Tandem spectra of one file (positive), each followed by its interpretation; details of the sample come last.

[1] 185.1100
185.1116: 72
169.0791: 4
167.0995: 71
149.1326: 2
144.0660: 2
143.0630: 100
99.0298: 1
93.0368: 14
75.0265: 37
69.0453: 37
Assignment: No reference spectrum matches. Formula: undetermined. Mass differences fit H2O to 167.0995, C3H6 to 143.0630. Low-mass fragments fit 69.0453 C3H5N2+. tR 816 s.

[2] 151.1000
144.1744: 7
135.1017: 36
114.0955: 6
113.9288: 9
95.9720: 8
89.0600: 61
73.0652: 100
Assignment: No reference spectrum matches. Formula: undetermined. tR 816 s.

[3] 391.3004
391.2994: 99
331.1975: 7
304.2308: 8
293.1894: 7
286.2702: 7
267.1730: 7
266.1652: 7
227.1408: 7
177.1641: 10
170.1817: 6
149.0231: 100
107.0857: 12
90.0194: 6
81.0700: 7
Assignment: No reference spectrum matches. Formula: undetermined. Low-mass fragments fit 107.0857 C8H11+, 81.0700 C6H9+. tR 819 s.

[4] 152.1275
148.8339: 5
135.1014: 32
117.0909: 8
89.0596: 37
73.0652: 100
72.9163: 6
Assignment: Likely 2-(2-Ethoxyethoxy)ethanol, CCOCCOCCO (C6H14O3, [M+NH4]+). Estimated probability 0.81. tR 817 s.
Ranked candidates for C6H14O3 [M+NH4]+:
2-(2-Ethoxyethoxy)ethanol, CCOCCOCCO: 81%
something else: 19%
Fragment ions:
135.1014 C6H15O3+ loss of NH3
117.0909 C6H13O2+ loss of H2O + NH3
89.0596 C4H9O2+ loss of C2H9NO
73.0652 C4H9O+ loss of C2H9NO2

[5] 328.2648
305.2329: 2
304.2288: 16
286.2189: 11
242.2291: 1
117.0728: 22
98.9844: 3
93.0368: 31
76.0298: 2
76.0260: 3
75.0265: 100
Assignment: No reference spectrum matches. Candidate ion formulas, none certain: C19H38NOS+ 0.30. Mass differences fit C3H6 to 286.2189. tR 821 s.

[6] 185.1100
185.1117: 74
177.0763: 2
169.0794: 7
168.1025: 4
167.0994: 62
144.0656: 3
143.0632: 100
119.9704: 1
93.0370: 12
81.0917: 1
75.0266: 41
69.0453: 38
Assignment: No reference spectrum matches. Formula: undetermined. Mass differences fit H2O to 167.0994, C3H6 to 143.0632. Low-mass fragments fit 69.0453 C3H5N2+. tR 820 s.

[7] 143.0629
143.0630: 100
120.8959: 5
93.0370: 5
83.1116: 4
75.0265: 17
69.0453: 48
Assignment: Ion C6H11N2S+, likely [M+H]+ of C6H10N2S; structure open. A better scan would help confirm this. Estimated probability 0.88. tR 817 s.
Ranked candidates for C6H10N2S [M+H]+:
3-imidazol-1-ylpropane-1-thiol, SCCCn1ccnc1: 23%
1-imidazol-1-ylpropane-2-thiol, CC(S)Cn1ccnc1: 7%
2-pyrazol-1-ylpropane-2-thiol, CC(C)(S)n1cccn1: 5%
3-pyrazol-1-ylpropane-1-thiol, SCCCn1cccn1: 4%
something else: 61%
Fragment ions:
143.0630 precursor
75.0265 C3H7S+ loss of C3H4N2
69.0453 C3H5N2+ loss of C3H6S

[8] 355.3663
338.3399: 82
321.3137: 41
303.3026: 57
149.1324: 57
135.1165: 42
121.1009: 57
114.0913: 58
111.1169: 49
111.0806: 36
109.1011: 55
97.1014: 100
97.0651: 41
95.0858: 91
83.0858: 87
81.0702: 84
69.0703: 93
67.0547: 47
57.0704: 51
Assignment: Tentatively the lipid FA 22:1 amide (C22H43NO, [M+NH4]+). Estimated probability 0.60. tR 814 s.
Fragment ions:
149.1324 C11H17+
135.1165 C10H15+
121.1009 C9H13+
114.0913 C6H12NO+
111.1169 C8H15+
111.0806 C7H11O+
109.1011 C8H13+
97.1014 C7H13+
97.0651 C6H9O+
95.0858 C7H11+
83.0858 C6H11+
81.0702 C6H9+
69.0703 C5H9+
67.0547 C5H7+
57.0704 C4H9+

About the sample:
Listed for the study as a whole: Bacteria, Fungi
Acquired on: Q Exactive Plus
This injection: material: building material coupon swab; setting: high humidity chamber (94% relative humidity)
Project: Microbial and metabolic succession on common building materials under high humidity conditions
